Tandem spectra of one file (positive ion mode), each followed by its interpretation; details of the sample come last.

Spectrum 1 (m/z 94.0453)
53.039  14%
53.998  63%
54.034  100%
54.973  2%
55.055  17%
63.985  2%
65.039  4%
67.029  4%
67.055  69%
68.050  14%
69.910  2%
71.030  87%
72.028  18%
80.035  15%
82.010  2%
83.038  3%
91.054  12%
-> No confident match or formula. Retention 251 s.

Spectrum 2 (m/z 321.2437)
69.070  13% C5H9+
81.070  31% C6H9+
83.086  13% C6H11+
93.070  16% C7H9+
95.049  15% C6H7O+
95.086  36% C7H11+
107.086  18% C8H11+
109.065  17% C7H9O+
109.102  28% C8H13+
121.102  20%
123.081  17% C8H11O+ (C12H22O2 lost)
123.117  16% C9H15+ (C11H18O3 lost)
125.097  13% C8H13O+ (C12H20O2 lost)
151.112  100% C10H15O+ (C10H18O2 lost)
165.055  25% C9H9O3+ (C11H24 lost)
167.071  46% C9H11O3+ (C11H22 lost)
205.087  36%
275.164  17%
285.149  21%
303.159  29%
303.232  12% C20H31O2+ (H2O lost)
321.243  92% C20H33O3+ (precursor)
-> Ion C20H33O3+, likely [M+H]+ of C20H32O3; structure open. (p = 0.82). Retention 252 s.

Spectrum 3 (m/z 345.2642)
67.055  54% C5H7+
69.070  25% C5H9+
71.050  25% C4H7O+
79.055  25% C6H7+
81.070  69% C6H9+
83.086  19% C6H11+
85.065  24% C5H9O+
93.070  55% C7H9+
95.086  100% C7H11+
97.101  24% C7H13+
107.086  53% C8H11+
109.102  43% C8H13+
113.096  18% C7H13O+
121.102  99%
125.097  24% C8H13O+
133.102  21% C10H13+
135.117  69% C10H15+
139.112  32% C9H15O+
147.117  31% C11H15+ (C8H22O5 lost)
149.133  24% C11H17+ (C8H20O5 lost)
259.206  24% C18H27O+ (CH10O4 lost)
277.217  54% C18H29O2+ (CH8O3 lost)
-> A weak lead: FA 18:1;O3 methyl ester, C19H36O5, [M+H]+. (p = 0.52). Retention 253 s.

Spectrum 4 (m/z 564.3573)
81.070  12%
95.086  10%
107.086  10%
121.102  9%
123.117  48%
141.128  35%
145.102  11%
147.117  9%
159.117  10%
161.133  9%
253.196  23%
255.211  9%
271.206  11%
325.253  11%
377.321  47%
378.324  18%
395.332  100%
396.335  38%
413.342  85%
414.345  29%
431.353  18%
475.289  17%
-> Ion C28H54NO8S+, likely [M+NH4]+ of C28H50O8S; structure open. Retention 254 s.

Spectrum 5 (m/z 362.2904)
67.055  32% C5H7+
71.050  100% C4H7O+
71.086  12% C5H11+
81.070  45% C6H9+
93.070  12% C7H9+
95.086  16% C7H11+
97.101  16% C7H13+
99.081  14% C6H11O+
109.102  23% C8H13+
123.117  15% C9H15+
125.097  20% C8H13O+
135.117  14% C10H15+
149.133  11% C11H17+
155.107  22% C9H15O2+
155.143  57% C10H19O+
159.117  12% C12H15+
173.118  58% C9H17O3+ (C10H23NO2 lost)
177.128  10% C12H17O+ (C7H23NO4 lost)
189.113  22% C9H17O4+ (C10H23NO lost)
195.139  17% C12H19O2+ (C7H21NO3 lost)
227.165  38%
277.217  20% C18H29O2+ (CH11NO3 lost)
-> A weak lead: FA 19:1;O3, C19H36O5, [M+NH4]+. (p = 0.65). Retention 256 s.

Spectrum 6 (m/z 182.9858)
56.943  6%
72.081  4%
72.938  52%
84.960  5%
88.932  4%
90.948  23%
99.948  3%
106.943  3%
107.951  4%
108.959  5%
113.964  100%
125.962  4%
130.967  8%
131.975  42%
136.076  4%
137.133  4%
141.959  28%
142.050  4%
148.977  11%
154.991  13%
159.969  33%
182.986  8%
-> Reads as inorganic or metal-containing ion. (p = 0.80). Retention 258 s.

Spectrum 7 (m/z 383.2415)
69.070  8% C5H9+
72.081  16%
81.070  14% C6H9+
93.070  10% C7H9+
95.086  17% C7H11+
105.070  9% C8H9+
107.086  27% C8H11+
109.102  8% C8H13+
119.086  9% C9H11+
121.102  10%
131.086  7% C10H11+
133.102  10% C10H13+
135.117  10% C10H15+
149.096  14% C10H13O+
167.107  70% C10H15O2+
303.196  8%
334.238  18%
338.269  8%
350.306  8%
366.265  23%
367.332  11%
383.241  100% C19H36NaO6+ (precursor)
-> Ion C19H36NaO6+, likely [M+Na]+ of C19H36O6; structure open. Another ion of the same compound would help confirm this. (p = 0.82). Retention 258 s.

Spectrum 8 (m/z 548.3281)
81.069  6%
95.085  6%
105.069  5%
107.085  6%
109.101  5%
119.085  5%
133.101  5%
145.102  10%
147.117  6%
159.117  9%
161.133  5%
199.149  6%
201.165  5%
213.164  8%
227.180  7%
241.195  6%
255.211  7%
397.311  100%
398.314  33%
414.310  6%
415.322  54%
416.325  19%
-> Ion C27H50NO8S+, likely [M+NH4]+ of C27H46O8S; structure open. Retention 258 s.

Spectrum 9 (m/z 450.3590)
81.070  13% C6H9+
93.070  7% C7H9+
95.086  13% C7H11+
105.070  9% C8H9+
107.086  10% C8H11+
109.102  10% C8H13+
119.086  10% C9H11+
121.102  8%
133.102  9% C10H13+
135.117  7% C10H15+
145.102  14% C11H13+
147.117  10% C11H15+
159.117  13% C12H15+
161.133  8% C12H17+
213.164  11% C16H21+
227.180  8% C17H23+
241.196  7% C18H25+
255.211  7%
397.311  100% C27H41O2+ (2 H2O + NH3 lost)
398.314  35%
415.322  36% C27H43O3+ (H2O + NH3 lost)
416.325  13%
-> Ion C27H48NO4+, likely [M+NH4]+ of C27H44O4; structure open. (p = 0.90). Retention 259 s.
Candidates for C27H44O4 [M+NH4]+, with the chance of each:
  3beta,7alpha-Dihydroxy-5-cholestenoate, CC(CCCC(C)C1CCC2C3C(O)C=C4CC(O)CCC4(C)C3CCC12C)C(=O)O (17%)
  CC(CCCC(C)C1CCC2C3=CCC4CC(O)CCC4(C)C3CC(O)C21C)C(=O)O (in silico) (3%)
  something else (80%)

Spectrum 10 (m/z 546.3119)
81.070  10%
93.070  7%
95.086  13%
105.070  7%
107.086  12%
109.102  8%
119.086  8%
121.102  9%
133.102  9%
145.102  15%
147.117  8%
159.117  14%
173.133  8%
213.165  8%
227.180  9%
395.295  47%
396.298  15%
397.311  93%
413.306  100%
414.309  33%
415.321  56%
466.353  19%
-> Best ion formula, uncertain: C27H48NO8S+. This scan alone may not settle the call. Retention 260 s.

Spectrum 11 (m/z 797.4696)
85.029  31% C4H5O2+
91.039  20% C3H7O3+
95.086  43% C7H11+
107.086  20% C8H11+
109.102  38% C8H13+
121.102  21%
135.117  21% C10H15+
141.019  100% C6H5O4+
145.050  20% C6H9O4+
149.133  21% C11H17+
159.029  18% C6H7O5+
161.133  19% C12H17+
163.060  21% C6H11O5+
163.148  21% C12H19+
175.149  20% C13H19+
177.164  22% C13H21+
189.164  23% C14H21+
201.165  18% C15H21+
203.180  43% C15H23+
217.195  21% C16H25+
423.363  47% C30H47O+
441.373  32% C30H49O2+
-> Tentatively Soyasaponin III, CC1(C)CC(O)C2(C)CCC3(C)C(=CCC4C5(C)CCC(OC6OC(C(=O)O)C(O)C(O)C6OC6OC(CO)C(O)C(O)C6O)C(C)(CO)C5CCC43C)C2C1 or a related isomer (C42H68O14, [M+H]+). (p = 0.52). Retention 262 s.
Candidates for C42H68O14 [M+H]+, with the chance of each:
  Soyasaponin III, CC1(C)CC(O)C2(C)CCC3(C)C(=CCC4C5(C)CCC(OC6OC(C(=O)O)C(O)C(O)C6OC6OC(CO)C(O)C(O)C6O)C(C)(CO)C5CCC43C)C2C1 (29%)
  something else (71%)

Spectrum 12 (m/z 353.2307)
67.055  4% C5H7+
69.070  6% C5H9+
81.070  10% C6H9+
93.070  7% C7H9+
95.086  12% C7H11+
105.070  5% C8H9+
107.086  8% C8H11+
109.102  8% C8H13+
119.086  5% C9H11+
121.102  8%
123.117  5% C9H15+
133.102  5% C10H13+
135.117  6% C10H15+
145.102  5% C11H13+
159.117  5% C12H15+ (C6H19NaO5 lost)
253.135  5%
262.141  17%
271.146  25%
277.217  5% C18H29O2+ (H5NaO3 lost)
280.151  6%
294.243  9%
353.231  100% C18H34NaO5+ (precursor)
-> Ion C18H34NaO5+, likely [M+Na]+ of C18H34O5; structure open. (p = 0.86). Retention 262 s.

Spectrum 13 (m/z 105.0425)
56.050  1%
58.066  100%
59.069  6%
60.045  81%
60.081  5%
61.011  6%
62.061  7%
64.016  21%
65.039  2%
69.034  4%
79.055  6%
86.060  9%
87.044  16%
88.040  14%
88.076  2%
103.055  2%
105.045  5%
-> Composition C4H6N2Na+; not identified further. Another ion of the same compound would help confirm this. Some main peaks are unassigned, so the spectrum may be mixed. Retention 262 s.

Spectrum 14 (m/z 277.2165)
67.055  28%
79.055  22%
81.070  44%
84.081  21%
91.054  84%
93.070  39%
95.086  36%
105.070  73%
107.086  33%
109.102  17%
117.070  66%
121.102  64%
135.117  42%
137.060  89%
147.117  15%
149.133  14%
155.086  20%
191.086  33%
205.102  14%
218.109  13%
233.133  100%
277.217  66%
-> Low-mass fragments fit 149.133 C11H17+, 147.117 C11H15+, 137.060 C8H9O2+, 135.117 C10H15+, 117.070 C9H9+, 109.102 C8H13+, 107.086 C8H11+, 105.070 C8H9+, 95.086 C7H11+, 93.070 C7H9+, 91.054 C7H7+, 84.081 C5H10N+, 81.070 C6H9+, 79.055 C6H7+, 67.055 C5H7+. Retention 263 s.

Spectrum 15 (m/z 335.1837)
69.070  15% C5H9+
80.050  40%
81.070  18% C6H9+
83.086  13% C6H11+
93.070  17% C7H9+
95.086  18% C7H11+
99.081  25% C6H11O+
105.070  10% C8H9+
107.086  17% C8H11+
109.102  21% C8H13+
119.086  10% C9H11+
121.102  12%
123.117  15% C9H15+
133.102  15% C10H13+
147.117  13% C11H15+ (C6H13NaO5 lost)
151.112  10% C10H15O+ (C7H13NaO4 lost)
193.123  12% C12H17O2+ (C5H11NaO3 lost)
255.211  18%
273.222  40%
301.217  29%
319.227  52%
335.184  100% C17H28NaO5+ (precursor)
-> Best ion formula, uncertain: C17H28NaO5+. (p = 0.50). Retention 263 s.

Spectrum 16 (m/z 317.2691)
55.055  32% C4H7+
57.070  31% C4H9+
67.055  29% C5H7+
69.070  99% C5H9+
81.070  73% C6H9+
83.086  92% C6H11+
95.086  77% C7H11+
97.101  100% C7H13+
107.086  30% C8H11+
109.102  57% C8H13+
111.117  47% C8H15+
121.102  37%
123.117  37% C9H15+ (C9H22O4 lost)
133.102  40% C10H13+ (C8H24O4 lost)
135.117  42% C10H15+ (C8H22O4 lost)
147.117  38% C11H15+ (C7H22O4 lost)
149.133  29% C11H17+ (C7H20O4 lost)
161.133  30% C12H17+ (C6H20O4 lost)
245.227  42% C18H29+ (H8O4 lost)
263.237  48% C18H31O+ (3 H2O lost)
273.222  34%
281.248  29% C18H33O2+ (2 H2O lost)
-> [M+H]+ of C18H36O4; probably 9,10-Dihydroxystearic acid, CCCCCCCCC(O)C(O)CCCCCCCC(=O)O or a near isomer. (p = 0.83). Retention 264 s.

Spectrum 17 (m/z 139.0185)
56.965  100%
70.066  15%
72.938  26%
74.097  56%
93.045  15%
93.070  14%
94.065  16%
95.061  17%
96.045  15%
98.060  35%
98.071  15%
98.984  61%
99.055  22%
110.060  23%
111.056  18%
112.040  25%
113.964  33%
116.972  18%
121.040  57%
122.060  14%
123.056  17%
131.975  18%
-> Low-mass fragments fit 93.045 C5H5N2+. Retention 266 s.

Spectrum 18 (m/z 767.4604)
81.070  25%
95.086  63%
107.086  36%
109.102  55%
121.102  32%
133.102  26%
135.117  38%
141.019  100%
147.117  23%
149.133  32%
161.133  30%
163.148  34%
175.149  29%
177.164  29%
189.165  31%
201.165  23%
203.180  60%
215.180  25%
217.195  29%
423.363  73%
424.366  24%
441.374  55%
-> Low-mass fragments fit 163.148 C12H19+, 161.133 C12H17+, 149.133 C11H17+, 147.117 C11H15+, 141.019 C6H5O4+, 135.117 C10H15+, 133.102 C10H13+, 109.102 C8H13+, 107.086 C8H11+, 95.086 C7H11+, 81.070 C6H9+. Retention 266 s.

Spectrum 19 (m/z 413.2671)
67.055  26% C5H7+
69.070  22% C5H9+
81.070  61% C6H9+
93.070  24% C7H9+
95.086  69% C7H11+
105.070  27% C8H9+
107.086  36% C8H11+
109.102  42% C8H13+
119.086  23% C9H11+
121.102  32%
123.117  21% C9H15+
133.102  25% C10H13+
135.117  27% C10H15+
145.102  26% C11H13+
147.118  24% C11H15+
159.117  24% C12H15+
161.133  24% C12H17+
335.168  17%
353.178  27%
354.181  43%
397.311  18%
413.267  100% C24H38NaO4+ (precursor)
-> Ion C24H38NaO4+, likely [M+Na]+ of C24H38O4; structure open. (p = 0.84). Retention 267 s.

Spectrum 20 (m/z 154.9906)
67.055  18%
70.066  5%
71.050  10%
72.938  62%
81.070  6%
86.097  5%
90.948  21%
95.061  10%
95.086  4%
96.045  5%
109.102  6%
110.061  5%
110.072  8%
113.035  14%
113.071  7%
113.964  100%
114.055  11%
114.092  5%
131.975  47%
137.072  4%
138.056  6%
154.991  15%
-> Probably not a sample metabolite as such: iron adduct ion, FeC4H7N2O+. (p = 0.90). Retention 268 s.

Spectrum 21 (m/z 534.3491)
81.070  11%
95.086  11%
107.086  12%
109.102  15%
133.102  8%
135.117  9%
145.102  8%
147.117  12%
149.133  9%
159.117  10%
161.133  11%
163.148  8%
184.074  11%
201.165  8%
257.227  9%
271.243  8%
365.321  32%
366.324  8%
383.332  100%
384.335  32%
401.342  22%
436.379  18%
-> Best ion formula, uncertain: C27H52NO7S+. This scan alone may not settle the call. Retention 268 s.

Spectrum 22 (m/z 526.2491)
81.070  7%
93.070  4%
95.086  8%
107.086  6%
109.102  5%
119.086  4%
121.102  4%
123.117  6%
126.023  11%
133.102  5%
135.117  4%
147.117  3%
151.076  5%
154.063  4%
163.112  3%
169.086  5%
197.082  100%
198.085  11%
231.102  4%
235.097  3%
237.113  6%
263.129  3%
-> Low-mass fragments fit 133.102 C10H13+, 123.117 C9H15+, 107.086 C8H11+, 95.086 C7H11+, 81.070 C6H9+. Retention 269 s.

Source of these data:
Species: Mus musculus
Mass spectrometer: Q-Exactive
Preparation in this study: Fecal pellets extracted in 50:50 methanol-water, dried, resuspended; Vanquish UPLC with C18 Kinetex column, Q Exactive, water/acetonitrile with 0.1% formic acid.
Material: feces
Title: assorted dataset
